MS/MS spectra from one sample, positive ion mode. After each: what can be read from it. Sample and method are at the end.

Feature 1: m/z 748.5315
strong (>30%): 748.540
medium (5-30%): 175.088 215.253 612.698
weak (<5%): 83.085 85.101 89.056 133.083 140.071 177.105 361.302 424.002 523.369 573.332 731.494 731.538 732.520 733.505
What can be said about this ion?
Tentative composition C36H78NO14+. A better scan would help confirm this. RT 2.3 min.

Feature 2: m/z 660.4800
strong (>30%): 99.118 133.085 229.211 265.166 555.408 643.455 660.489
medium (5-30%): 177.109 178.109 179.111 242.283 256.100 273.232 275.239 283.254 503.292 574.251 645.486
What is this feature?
Tentative composition C32H70NO12+. A better scan would help confirm this. RT 2.3 min.

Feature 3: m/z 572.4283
strong (>30%): 572.434 [C28H62NO10+ (precursor)]
medium (5-30%): 89.060 [C4H9O2+] 229.216 [C14H29O2+] 555.407 [C28H59O10+ loss of NH3] 556.407 [C27H58NO10+ loss of CH4]
weak (<5%): 73.064 [C4H9O+] 85.099 133.092 141.159 177.112 [C8H17O4+] 185.190 [C12H25O+] 213.143 273.242 [C16H33O3+] 309.188 [C14H29O7+] 415.247 463.159 511.391 557.414
Identity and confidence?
Tentative composition C28H62NO10+. A better scan would help confirm this. (p = 0.89). RT 2.3 min.

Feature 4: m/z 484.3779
strong (>30%): 89.059 [C4H9O2+] 467.358 [C24H51O8+ loss of NH3] 468.360
medium (5-30%): 71.083 133.087 [C6H13O3+] 141.164 [C10H21+] 185.194 229.211 230.224 265.157 275.251 327.199 [C14H31O8+ loss of C10H23N] 328.199 469.356
weak (<5%): 85.104 100.121 177.115 427.234
Annotation?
Tentatively CCCCCCCCCCOCCOCCOCCOCCOCCOCCOCCO or a related isomer (C24H50O8, [M+NH4]+). Likely class: Organooxygen compounds. (p = 0.56). RT 2.4 min.
Structure candidates for C24H50O8 [M+NH4]+, most likely first: 0.56 CCCCCCCCCCOCCOCCOCCOCCOCCOCCOCCO; 0.06 CC(C)CCCCCCCOCCOCCOCCOCCOCCOCCOCCO; 0.38 something else

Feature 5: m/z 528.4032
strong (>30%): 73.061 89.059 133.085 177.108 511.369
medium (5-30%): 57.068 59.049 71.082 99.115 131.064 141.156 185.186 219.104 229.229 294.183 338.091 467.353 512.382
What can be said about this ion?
Tentative composition C26H58NO9+. A better scan would help confirm this. RT 2.4 min.

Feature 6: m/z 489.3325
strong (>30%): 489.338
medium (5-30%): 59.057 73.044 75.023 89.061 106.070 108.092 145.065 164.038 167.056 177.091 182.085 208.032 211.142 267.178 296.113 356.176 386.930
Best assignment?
The ion is C24H50NaO8+. Another ion of the same compound would help confirm this. RT 2.4 min.

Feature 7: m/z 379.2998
strong (>30%): 89.059 [C4H9O2+] 133.084 [C6H13O3+] 379.303 [C20H43O6+ (precursor)]
medium (5-30%): 57.069 [C4H9+] 71.084 [C5H11+] 85.099 [C6H13+] 87.046 107.965 134.086 141.165 [C10H21+] 177.112 [C8H17O4+] 185.096 185.192 186.069 229.213 230.215 239.150 [C10H23O6+ loss of C10H20] 335.274
Which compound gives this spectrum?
Likely formula C20H42O6 ([M+H]+, ion C20H43O6+). (p = 0.93). RT 2.4 min.
Structure candidates for C20H42O6 [M+H]+, most likely first: 0.30 2-[2-[2-[2-(2-decoxyethoxy)ethoxy]ethoxy]ethoxy]ethanol, CCCCCCCCCCOCCOCCOCCOCCOCCO; 0.17 CCCCCCCCC(C)OCCOCCOCCOCCOCCO; 0.04 CCCCCCC(C)CCOCCOCCOCCOCCOCCO; 0.49 something else

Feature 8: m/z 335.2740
strong (>30%): 85.101 [C6H13+] 89.060 133.087 195.121 [C8H19O5+ loss of C10H20] 335.275 [C18H39O5+ (precursor)]
medium (5-30%): 58.071 73.070 90.061 134.089 141.164 [C10H21+ loss of C8H18O5] 165.121 175.107 177.118 196.120 229.217 [C14H29O2+ loss of C4H10O3] 274.239 296.167
Which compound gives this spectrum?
Likely formula C18H38O5 ([M+H]+, ion C18H39O5+). Likely class: Organooxygen compounds. (p = 0.81). RT 2.4 min.
Structure candidates for C18H38O5 [M+H]+, most likely first: 0.22 2-[2-[2-(2-decoxyethoxy)ethoxy]ethoxy]ethanol, CCCCCCCCCCOCCOCCOCCOCCO; 0.04 2-[2-[2-[2-(3-methylnonoxy)ethoxy]ethoxy]ethoxy]ethanol, CCCCCCC(C)CCOCCOCCOCCOCCO; 0.74 something else

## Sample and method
Species: Antarctic bacteria
MS platform: Agilent QTOF
Study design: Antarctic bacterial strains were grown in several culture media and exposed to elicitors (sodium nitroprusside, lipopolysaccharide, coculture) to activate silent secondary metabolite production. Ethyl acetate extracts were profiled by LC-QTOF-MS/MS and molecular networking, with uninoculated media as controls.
Treatment: sodium nitroprusside (SNP)
Dataset: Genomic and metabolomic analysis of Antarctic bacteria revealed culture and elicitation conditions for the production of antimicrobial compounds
Tags: Metabolome, Antarctic, Bacteria
MassIVE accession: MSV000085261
